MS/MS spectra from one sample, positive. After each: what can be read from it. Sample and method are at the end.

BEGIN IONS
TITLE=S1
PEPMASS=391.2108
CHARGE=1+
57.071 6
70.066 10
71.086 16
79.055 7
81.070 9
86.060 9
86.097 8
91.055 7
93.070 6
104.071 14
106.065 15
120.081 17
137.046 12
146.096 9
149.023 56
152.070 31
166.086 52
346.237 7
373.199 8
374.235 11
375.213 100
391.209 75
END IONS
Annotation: Low-mass fragments fit 146.096 C10H12N+, 120.081 C8H10N+, 106.065 C7H8N+, 104.071 C4H10NO2+, 93.070 C7H9+, 91.055 C7H7+, 86.097 C5H12N+, 86.060 C4H8NO+, 81.070 C6H9+, 79.055 C6H7+, 71.086 C5H11+, 70.066 C4H8N+, 57.071 C4H9+. Commonly read as 120.081 (phenylalanine immonium), though other structures fit. RT = 150 s

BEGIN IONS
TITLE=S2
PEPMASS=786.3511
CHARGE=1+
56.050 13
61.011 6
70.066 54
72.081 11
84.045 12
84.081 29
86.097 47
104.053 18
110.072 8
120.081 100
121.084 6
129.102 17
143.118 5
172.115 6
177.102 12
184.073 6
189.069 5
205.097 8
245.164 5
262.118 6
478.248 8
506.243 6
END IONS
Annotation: Low-mass fragments fit 120.081 C8H10N+, 110.072 C5H8N3+, 86.097 C5H12N+, 84.081 C5H10N+, 84.045 C4H6NO+, 72.081 C4H10N+, 70.066 C4H8N+, 56.050 C3H6N+. Commonly read as 120.081 (phenylalanine immonium), 84.081 (lysine or pipecolate immonium), 70.066 (proline immonium), though other structures fit. RT = 150 s

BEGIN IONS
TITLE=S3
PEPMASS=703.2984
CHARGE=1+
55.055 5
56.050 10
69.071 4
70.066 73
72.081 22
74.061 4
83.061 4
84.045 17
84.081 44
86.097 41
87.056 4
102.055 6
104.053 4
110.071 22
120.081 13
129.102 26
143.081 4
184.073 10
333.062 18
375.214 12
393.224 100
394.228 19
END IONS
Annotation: Low-mass fragments fit 120.081 C8H10N+, 110.071 C5H8N3+, 102.055 C4H8NO2+, 86.097 C5H12N+, 84.081 C5H10N+, 84.045 C4H6NO+, 72.081 C4H10N+, 70.066 C4H8N+, 56.050 C3H6N+, 55.055 C4H7+. Commonly read as 110.071 (histidine immonium), 84.081 (lysine or pipecolate immonium), 84.045 (glutamate or glutamine fragment), though other structures fit. RT = 152 s

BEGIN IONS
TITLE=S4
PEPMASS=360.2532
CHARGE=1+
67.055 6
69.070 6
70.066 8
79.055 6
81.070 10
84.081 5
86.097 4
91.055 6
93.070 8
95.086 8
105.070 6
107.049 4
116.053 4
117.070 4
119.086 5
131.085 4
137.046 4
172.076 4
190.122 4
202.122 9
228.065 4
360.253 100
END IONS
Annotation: Best ion formula, uncertain: C22H34NO3+. Confidence 0.90. RT = 152 s.
Annotated peaks: m/z 67.055 C5H7+ | m/z 69.070 C5H9+ | m/z 70.066 C4H8N+ | m/z 79.055 C6H7+ | m/z 81.070 C6H9+ | m/z 84.081 C5H10N+ | m/z 86.097 C5H12N+ | m/z 91.055 C7H7+ | m/z 93.070 C7H9+ | m/z 95.086 C7H11+ | m/z 105.070 C8H9+ | m/z 107.049 C7H7O+ | m/z 117.070 C9H9+ | m/z 119.086 C9H11+ | m/z 131.085 C10H11+ | m/z 172.076 C11H10NO+ (loss of C11H24O2) | m/z 190.122 C12H16NO+ (loss of C10H18O2) | m/z 202.122 C13H16NO+ (loss of C9H18O2) | m/z 360.253 C22H34NO3+ (precursor)

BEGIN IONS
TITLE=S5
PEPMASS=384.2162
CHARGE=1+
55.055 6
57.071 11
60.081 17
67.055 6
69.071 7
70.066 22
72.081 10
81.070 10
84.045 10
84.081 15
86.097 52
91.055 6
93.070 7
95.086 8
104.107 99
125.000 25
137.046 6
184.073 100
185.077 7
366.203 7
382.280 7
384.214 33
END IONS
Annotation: Tentatively the lipid LPC 8:0 (C16H34NO7P, [M+H]+). Confidence 0.55. RT = 150 s.
Annotated peaks: m/z 55.055 C4H7+ | m/z 57.071 C4H9+ | m/z 60.081 C3H10N+ | m/z 67.055 C5H7+ | m/z 69.071 C5H9+ | m/z 70.066 C4H8N+ | m/z 72.081 C4H10N+ | m/z 81.070 C6H9+ | m/z 84.045 C4H6NO+ | m/z 84.081 C5H10N+ | m/z 86.097 C5H12N+ | m/z 91.055 C7H7+ | m/z 93.070 C7H9+ | m/z 95.086 C7H11+ | m/z 104.107 C5H14NO+ | m/z 125.000 C2H6O4P+ | m/z 184.073 C5H15NO4P+ | m/z 384.214 C16H35NO7P+ (precursor)

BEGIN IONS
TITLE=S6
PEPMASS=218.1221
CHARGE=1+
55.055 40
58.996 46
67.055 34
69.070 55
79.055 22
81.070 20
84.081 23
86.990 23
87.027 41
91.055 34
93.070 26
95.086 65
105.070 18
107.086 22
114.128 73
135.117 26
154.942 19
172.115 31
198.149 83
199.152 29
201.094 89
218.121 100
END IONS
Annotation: Ion C10H20NO2S+, likely [M+H]+ of C10H19NO2S; structure open. Confidence 0.76. RT = 149 s.
Annotated peaks: m/z 55.055 C4H7+ (loss of C6H13NO2S) | m/z 58.996 C2H3S+ (loss of C8H17NO2) | m/z 67.055 C5H7+ (loss of C5H13NO2S) | m/z 69.070 C5H9+ (loss of C5H11NO2S) | m/z 79.055 C6H7+ (loss of C4H13NO2S) | m/z 81.070 C6H9+ (loss of C4H11NO2S) | m/z 84.081 C5H10N+ (loss of C5H10O2S) | m/z 86.990 C3H3OS+ (loss of C7H17NO) | m/z 87.027 C4H7S+ (loss of C6H13NO2) | m/z 91.055 C7H7+ (loss of C3H13NO2S) | m/z 93.070 C7H9+ (loss of C3H11NO2S) | m/z 95.086 C7H11+ (loss of C3H9NO2S) | m/z 105.070 C8H9+ (loss of C2H11NO2S) | m/z 107.086 C8H11+ (loss of C2H9NO2S) | m/z 114.128 C7H16N+ (loss of C3H4O2S) | m/z 135.117 C10H15+ (loss of H5NO2S) | m/z 172.115 C9H18NS+ (loss of CH2O2) | m/z 201.094 C10H17O2S+ (loss of NH3) | m/z 218.121 C10H20NO2S+ (precursor)

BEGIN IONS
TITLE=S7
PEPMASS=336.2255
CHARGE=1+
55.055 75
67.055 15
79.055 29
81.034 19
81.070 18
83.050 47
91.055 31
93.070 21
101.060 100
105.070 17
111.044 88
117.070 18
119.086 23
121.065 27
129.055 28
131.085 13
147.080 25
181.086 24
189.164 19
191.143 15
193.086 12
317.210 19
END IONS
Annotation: Best ion formula, uncertain: C20H31O4+. The selected precursor is its M+1 isotope peak. Confidence 0.79. RT = 151 s

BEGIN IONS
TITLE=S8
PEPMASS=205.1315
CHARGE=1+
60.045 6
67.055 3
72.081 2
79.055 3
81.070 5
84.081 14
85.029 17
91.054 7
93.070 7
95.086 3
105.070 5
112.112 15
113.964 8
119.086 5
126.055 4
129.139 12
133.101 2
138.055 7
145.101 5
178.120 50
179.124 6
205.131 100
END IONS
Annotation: Ion formula C10H18N2NaO+; adduct and structure open. This scan alone may not settle the call. Confidence 0.93. RT = 153 s.
Annotated peaks: m/z 60.045 C2H6NO+ (loss of C8H12NNa) | m/z 67.055 C5H7+ (loss of C5H11N2NaO) | m/z 72.081 C4H10N+ (loss of C6H8NNaO) | m/z 79.055 C6H7+ (loss of C4H11N2NaO) | m/z 81.070 C6H9+ (loss of C4H9N2NaO) | m/z 84.081 C5H10N+ (loss of C5H8NNaO) | m/z 91.054 C7H7+ (loss of C3H11N2NaO) | m/z 93.070 C7H9+ (loss of C3H9N2NaO) | m/z 95.086 C7H11+ (loss of C3H7N2NaO) | m/z 105.070 C8H9+ (loss of C2H9N2NaO) | m/z 112.112 C7H14N+ (loss of C3H4NNaO) | m/z 119.086 C9H11+ (loss of CH7N2NaO) | m/z 129.139 C7H17N2+ (loss of C3HNaO) | m/z 133.101 C10H13+ (loss of H5N2NaO) | m/z 178.120 C9H17NNaO+ (loss of HCN) | m/z 205.131 C10H18N2NaO+ (precursor)

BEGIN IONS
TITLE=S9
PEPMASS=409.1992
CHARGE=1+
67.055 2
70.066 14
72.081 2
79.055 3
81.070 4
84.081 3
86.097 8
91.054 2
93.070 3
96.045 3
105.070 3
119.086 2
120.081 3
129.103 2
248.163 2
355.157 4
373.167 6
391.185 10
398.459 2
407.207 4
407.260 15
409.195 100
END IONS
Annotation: Low-mass fragments fit 129.103 C6H13N2O+, 120.081 C8H10N+, 119.086 C9H11+, 105.070 C8H9+, 96.045 C5H6NO+, 93.070 C7H9+, 91.054 C7H7+, 86.097 C5H12N+, 84.081 C5H10N+, 81.070 C6H9+, 79.055 C6H7+, 72.081 C4H10N+, 70.066 C4H8N+, 67.055 C5H7+. Commonly read as 120.081 (phenylalanine immonium), 86.097 (leucine or isoleucine immonium), 84.081 (lysine or pipecolate immonium), though other structures fit. RT = 151 s

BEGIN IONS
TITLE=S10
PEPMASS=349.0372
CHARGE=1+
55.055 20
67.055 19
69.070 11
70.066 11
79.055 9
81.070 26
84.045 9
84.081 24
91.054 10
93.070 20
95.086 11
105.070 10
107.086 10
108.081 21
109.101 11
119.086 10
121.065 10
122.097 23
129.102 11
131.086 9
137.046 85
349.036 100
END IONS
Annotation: Likely Sulfadimethoxine, COc1cc(NS(=O)(=O)c2ccc(N)cc2)nc(OC)n1 (C12H14N4O4S, [M+K]+). This scan alone may not settle the call. Confidence 0.76. RT = 151 s.
Ranked candidates for C12H14N4O4S [M+K]+: Sulfadimethoxine, COc1cc(NS(=O)(=O)c2ccc(N)cc2)nc(OC)n1, p=76% | none of these, p=24%
Annotated peaks: m/z 55.055 C4H7+ | m/z 67.055 C5H7+ | m/z 69.070 C5H9+ | m/z 70.066 C4H8N+ | m/z 79.055 C6H7+ | m/z 81.070 C6H9+ | m/z 84.045 C4H6NO+ | m/z 84.081 C5H10N+ | m/z 91.054 C7H7+ | m/z 93.070 C7H9+ | m/z 95.086 C7H11+ | m/z 105.070 C8H9+ | m/z 107.086 C8H11+ | m/z 108.081 C7H10N+ | m/z 109.101 C8H13+ | m/z 119.086 C9H11+ | m/z 121.065 C8H9O+ | m/z 122.097 C8H12N+ | m/z 131.086 C10H11+ | m/z 137.046 C5H5N4O+ | m/z 349.036 C12H14KN4O4S+ (precursor)

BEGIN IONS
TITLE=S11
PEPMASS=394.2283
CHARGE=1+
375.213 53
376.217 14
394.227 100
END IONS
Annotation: Ion formula C20H34NaO6+; adduct and structure open. The selected precursor is its M+1 isotope peak. RT = 152 s

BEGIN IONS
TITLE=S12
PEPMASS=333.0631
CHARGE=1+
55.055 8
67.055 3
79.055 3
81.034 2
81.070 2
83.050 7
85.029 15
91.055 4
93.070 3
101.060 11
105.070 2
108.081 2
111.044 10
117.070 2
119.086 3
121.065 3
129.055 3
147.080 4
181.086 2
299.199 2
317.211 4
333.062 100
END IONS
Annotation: Low-mass fragments fit 121.065 C8H9O+, 119.086 C9H11+, 117.070 C9H9+, 111.044 C6H7O2+, 108.081 C7H10N+, 105.070 C8H9+, 101.060 C5H9O2+, 93.070 C7H9+, 91.055 C7H7+, 85.029 C4H5O2+, 83.050 C5H7O+, 81.070 C6H9+, 81.034 C5H5O+, 79.055 C6H7+, 67.055 C5H7+, 55.055 C4H7+. Commonly read as 91.055 (benzyl or tropylium), though other structures fit. Ranked ion formulas (unconfirmed): C16H14ClN2O4+ (95% of fragment height). RT = 151 s

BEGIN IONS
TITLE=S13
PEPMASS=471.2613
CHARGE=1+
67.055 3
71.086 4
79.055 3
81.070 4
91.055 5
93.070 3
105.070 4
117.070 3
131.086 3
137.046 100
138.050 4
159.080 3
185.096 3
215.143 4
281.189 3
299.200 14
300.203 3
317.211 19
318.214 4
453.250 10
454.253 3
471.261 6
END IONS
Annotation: Ranked ion formulas (unconfirmed): C25H35N4O5+ (89% of fragment height). RT = 153 s

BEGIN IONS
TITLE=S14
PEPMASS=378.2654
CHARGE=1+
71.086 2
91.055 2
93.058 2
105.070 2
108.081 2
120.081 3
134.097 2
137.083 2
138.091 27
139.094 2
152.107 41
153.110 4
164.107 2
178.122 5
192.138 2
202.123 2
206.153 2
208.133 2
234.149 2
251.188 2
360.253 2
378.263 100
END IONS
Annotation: Ranked ion formulas (unconfirmed): C22H36NO4+ (95% of fragment height). Assuming C22H36NO4+: assigned ions: 360.253 C22H34NO3+, 234.149 C14H20NO2+, 208.133 C12H18NO2+, 206.153 C13H20NO+, 202.123 C13H16NO+, 192.138 C12H18NO+, 178.122 C11H16NO+, 164.107 C10H14NO+, 152.107 C9H14NO+, 138.091 C8H12NO+, 134.097 C9H12N+, 120.081 C8H10N+, 108.081 C7H10N+, 105.070 C8H9+, 91.055 C7H7+, 71.086 C5H11+. RT = 149 s

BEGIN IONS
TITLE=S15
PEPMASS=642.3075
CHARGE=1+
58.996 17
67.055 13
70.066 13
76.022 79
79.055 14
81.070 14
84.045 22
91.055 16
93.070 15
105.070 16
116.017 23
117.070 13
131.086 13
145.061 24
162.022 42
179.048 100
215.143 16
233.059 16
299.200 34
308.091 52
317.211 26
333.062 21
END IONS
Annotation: Tentatively prostaglandin A2-S-(R)-glutathione, CCCCCC(O)C=CC1C(SCC(NC(=O)CCC(N)C(=O)O)C(=O)NCC(=O)O)CC(=O)C1CC=CCCCC(=O)O or a related isomer (C30H47N3O10S, [M+H]+). Confidence 0.51. RT = 150 s.
Ranked candidates for C30H47N3O10S [M+H]+: prostaglandin J2-S-(S)-glutathione, CCCCCC(O)C=CC1C(=O)CC(SCC(NC(=O)CCC(N)C(=O)O)C(=O)NCC(=O)O)C1CC=CCCCC(=O)O, p=28% | prostaglandin A2-S-(R)-glutathione, CCCCCC(O)C=CC1C(SCC(NC(=O)CCC(N)C(=O)O)C(=O)NCC(=O)O)CC(=O)C1CC=CCCCC(=O)O, p=20% | none of these, p=52%
Annotated peaks: m/z 58.996 C2H3S+ | m/z 67.055 C5H7+ | m/z 70.066 C4H8N+ | m/z 76.022 C2H6NS+ | m/z 79.055 C6H7+ | m/z 81.070 C6H9+ | m/z 84.045 C4H6NO+ | m/z 91.055 C7H7+ | m/z 93.070 C7H9+ | m/z 105.070 C8H9+ | m/z 116.017 C4H6NOS+ | m/z 117.070 C9H9+ | m/z 131.086 C10H11+ | m/z 145.061 C5H9N2O3+ | m/z 162.022 C5H8NO3S+ | m/z 179.048 C5H11N2O3S+ | m/z 215.143 C15H19O+ | m/z 308.091 C10H18N3O6S+ | m/z 333.062 C16H13O8+

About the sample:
Organism or sample type: Mus musculus
MS platform: Q Exactive Plus
Preparation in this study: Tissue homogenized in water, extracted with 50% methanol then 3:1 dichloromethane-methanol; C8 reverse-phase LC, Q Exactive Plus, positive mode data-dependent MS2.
Intestine segment position: B
Treatment: benznidazole
Time: 10 days of treatment
Material: large intestine tissue
Health: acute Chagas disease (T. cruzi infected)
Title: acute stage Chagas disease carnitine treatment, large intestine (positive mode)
